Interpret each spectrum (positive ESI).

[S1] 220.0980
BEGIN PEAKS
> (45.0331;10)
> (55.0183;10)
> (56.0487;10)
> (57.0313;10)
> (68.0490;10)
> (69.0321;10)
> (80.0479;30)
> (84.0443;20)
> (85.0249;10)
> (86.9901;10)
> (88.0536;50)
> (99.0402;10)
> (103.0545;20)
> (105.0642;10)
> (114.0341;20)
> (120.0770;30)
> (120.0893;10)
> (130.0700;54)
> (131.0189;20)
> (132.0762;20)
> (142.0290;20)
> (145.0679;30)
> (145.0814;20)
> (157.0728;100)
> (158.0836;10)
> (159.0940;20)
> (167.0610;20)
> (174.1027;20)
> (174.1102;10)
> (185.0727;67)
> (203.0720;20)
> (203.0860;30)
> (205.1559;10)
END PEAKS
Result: Tentative composition C12H14NO3+. Another ion of the same compound would help confirm this. Much of the strong signal is not assigned to this ion. tR 190 s.

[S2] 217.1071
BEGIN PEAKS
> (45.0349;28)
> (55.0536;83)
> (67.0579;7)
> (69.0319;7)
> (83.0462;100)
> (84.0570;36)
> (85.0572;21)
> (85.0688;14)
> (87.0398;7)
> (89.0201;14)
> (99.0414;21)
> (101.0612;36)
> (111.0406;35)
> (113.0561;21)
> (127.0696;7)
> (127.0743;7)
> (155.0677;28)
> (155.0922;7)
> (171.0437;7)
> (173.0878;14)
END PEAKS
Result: Tentative composition C10H17O5+. Much of the strong signal is not assigned to this ion. tR 189 s.

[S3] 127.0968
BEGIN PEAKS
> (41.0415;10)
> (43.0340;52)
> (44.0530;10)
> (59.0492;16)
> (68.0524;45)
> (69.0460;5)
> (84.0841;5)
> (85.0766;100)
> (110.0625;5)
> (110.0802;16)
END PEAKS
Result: Composition C5H11N4+; not identified further. A better scan would help confirm this. Much of the strong signal is not assigned to this ion. tR 189 s.

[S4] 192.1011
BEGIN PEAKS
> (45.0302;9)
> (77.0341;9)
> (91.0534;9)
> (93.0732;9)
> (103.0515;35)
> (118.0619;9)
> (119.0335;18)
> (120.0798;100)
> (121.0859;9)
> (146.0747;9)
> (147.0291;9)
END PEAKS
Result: Tentative composition C11H14NO2+. A better scan would help confirm this. Estimated probability 0.74. tR 189 s.
Peaks: m/z 120.0798 C8H10N+ (loss of C3H4O2) | m/z 91.0534 C7H7+

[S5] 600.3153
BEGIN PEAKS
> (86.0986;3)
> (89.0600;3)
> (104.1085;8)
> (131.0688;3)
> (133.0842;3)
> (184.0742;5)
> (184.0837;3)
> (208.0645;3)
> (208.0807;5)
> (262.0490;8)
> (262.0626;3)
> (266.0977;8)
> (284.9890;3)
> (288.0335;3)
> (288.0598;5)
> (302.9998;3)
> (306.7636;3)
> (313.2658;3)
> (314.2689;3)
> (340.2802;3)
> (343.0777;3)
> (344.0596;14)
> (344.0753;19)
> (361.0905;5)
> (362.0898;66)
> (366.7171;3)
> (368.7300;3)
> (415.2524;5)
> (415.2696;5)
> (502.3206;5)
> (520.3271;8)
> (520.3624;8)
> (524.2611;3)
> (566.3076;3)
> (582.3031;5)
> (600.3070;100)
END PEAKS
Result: Candidate ion formulas, none certain: C28H51NNaO9S+, score 0.19; C34H50NO4S2+, score 0.09. tR 188 s.

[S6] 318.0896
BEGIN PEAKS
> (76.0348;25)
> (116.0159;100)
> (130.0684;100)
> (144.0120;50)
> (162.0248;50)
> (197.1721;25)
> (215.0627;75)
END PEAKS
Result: Candidate ion formulas, none certain: C15H16N3O3S+, score 0.55. If right, neutral C15H15N3O3S, [M+H]+. Under C15H16N3O3S+: main product ions: 215.0627 C12H11N2S+, 144.0120 C5H6NO2S+, 116.0159 C4H6NOS+. tR 188 s.

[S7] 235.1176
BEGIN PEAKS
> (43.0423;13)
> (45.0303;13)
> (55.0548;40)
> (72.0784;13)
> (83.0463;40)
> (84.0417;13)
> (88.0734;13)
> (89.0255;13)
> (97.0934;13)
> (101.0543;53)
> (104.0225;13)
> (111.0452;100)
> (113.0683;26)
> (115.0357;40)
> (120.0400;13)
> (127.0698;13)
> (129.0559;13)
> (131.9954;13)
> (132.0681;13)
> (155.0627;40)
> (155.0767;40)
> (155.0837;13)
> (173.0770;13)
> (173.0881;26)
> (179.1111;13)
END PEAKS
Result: Composition C10H19O6+; not identified further. A better scan would help confirm this. Much of the strong signal is not assigned to this ion. tR 188 s.

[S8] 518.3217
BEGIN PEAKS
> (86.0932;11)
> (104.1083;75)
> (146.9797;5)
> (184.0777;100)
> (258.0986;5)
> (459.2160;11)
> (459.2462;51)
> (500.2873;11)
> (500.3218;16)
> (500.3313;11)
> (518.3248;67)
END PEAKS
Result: Tentative composition C26H49NO7P+. A better scan would help confirm this. tR 189 s.

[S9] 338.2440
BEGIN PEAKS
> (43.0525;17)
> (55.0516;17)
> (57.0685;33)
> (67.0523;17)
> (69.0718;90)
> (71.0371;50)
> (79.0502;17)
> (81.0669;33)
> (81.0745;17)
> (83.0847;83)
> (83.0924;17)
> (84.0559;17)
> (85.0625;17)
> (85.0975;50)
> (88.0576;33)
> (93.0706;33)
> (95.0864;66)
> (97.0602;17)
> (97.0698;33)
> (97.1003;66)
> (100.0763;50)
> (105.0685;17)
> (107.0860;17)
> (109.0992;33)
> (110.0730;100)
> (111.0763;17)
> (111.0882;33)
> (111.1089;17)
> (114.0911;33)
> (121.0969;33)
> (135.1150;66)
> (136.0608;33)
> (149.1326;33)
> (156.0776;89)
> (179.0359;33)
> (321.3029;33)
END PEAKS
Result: Low-mass fragments fit 149.1326 C11H17+, 107.0860 C8H11+, 97.1003 C7H13+, 95.0864 C7H11+, 93.0706 C7H9+, 83.0847 C6H11+, 57.0685 C4H9+. The spectrum may be mixed. tR 188 s.

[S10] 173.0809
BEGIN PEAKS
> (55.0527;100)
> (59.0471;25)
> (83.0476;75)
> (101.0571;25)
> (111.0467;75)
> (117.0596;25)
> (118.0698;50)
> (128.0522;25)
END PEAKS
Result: Tentative composition C8H13O4+. Much of the strong signal is not assigned to this ion. tR 191 s.

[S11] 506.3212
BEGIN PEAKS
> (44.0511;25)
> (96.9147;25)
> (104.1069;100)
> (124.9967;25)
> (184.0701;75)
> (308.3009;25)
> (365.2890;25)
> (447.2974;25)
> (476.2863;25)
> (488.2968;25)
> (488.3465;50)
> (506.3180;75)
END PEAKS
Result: Tentative composition C25H49NO7P+. The spectrum may be mixed. tR 189 s.

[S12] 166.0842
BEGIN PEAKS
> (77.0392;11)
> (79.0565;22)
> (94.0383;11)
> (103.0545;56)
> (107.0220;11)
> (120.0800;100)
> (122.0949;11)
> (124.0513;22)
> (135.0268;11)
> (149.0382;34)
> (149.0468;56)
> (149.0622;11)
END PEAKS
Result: C9H12NO2+; most likely C9H11NO2 as [M+H]+. No structure assigned. Estimated probability 0.74. tR 190 s.
Peaks: m/z 122.0949 C8H12N+ (loss of CO2) | m/z 120.0800 C8H10N+ (loss of CH2O2) | m/z 103.0545 C8H7+ (loss of CH5NO2) | m/z 77.0392 C6H5+ (loss of C3H7NO2)
Candidates, with the chance of each: Phenylalanine, NC(Cc1ccccc1)C(=O)O as [M+H]+: 0.20 | Cinnamic acid, O=C(O)C=Cc1ccccc1 as [M+NH4]+: 0.03 | none of these: 0.77

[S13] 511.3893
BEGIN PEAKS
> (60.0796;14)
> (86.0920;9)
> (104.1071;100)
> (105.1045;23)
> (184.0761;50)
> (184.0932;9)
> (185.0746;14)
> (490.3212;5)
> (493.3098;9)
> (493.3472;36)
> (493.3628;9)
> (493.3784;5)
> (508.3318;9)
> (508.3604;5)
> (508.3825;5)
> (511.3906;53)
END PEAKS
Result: Low-mass fragments fit 104.1071 C5H14NO+, 60.0796 C3H10N+. Possible markers: 104.1071 (choline). tR 188 s.

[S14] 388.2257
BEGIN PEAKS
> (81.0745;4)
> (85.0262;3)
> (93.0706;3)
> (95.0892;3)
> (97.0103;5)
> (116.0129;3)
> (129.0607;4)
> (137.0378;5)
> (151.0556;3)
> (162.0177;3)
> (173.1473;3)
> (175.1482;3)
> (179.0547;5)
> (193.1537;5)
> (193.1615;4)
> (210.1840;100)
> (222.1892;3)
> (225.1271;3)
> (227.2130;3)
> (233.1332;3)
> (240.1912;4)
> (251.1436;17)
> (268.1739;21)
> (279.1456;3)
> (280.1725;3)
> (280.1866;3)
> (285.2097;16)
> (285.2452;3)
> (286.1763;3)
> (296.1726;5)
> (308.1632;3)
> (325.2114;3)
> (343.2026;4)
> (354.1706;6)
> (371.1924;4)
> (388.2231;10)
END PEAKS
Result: Candidate ion formulas, none certain: C18H34N3O4S+, score 0.18. tR 190 s.

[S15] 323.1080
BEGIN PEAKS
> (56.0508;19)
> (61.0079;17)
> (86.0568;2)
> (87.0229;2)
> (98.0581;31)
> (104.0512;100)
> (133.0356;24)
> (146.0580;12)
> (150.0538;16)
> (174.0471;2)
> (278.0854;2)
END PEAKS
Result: Likely CSCCC(NC(=O)C(CCSC)NC(C)=O)C(=O)O or a close isomer (C12H22N2O4S2, [M+H]+). Estimated probability 0.77. tR 190 s.
Peaks: m/z 150.0538 C8H8NO2+ | m/z 104.0512 C4H10NS+ | m/z 56.0508 C3H6N+
Candidates for C12H22N2O4S2 [M+H]+, with the chance of each: CSCCC(NC(=O)C(CCSC)NC(C)=O)C(=O)O: 0.77 | none of these: 0.23

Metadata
Organism: Homo sapiens
Acquired on: ABI Sciex 6600 TripleTOF
Study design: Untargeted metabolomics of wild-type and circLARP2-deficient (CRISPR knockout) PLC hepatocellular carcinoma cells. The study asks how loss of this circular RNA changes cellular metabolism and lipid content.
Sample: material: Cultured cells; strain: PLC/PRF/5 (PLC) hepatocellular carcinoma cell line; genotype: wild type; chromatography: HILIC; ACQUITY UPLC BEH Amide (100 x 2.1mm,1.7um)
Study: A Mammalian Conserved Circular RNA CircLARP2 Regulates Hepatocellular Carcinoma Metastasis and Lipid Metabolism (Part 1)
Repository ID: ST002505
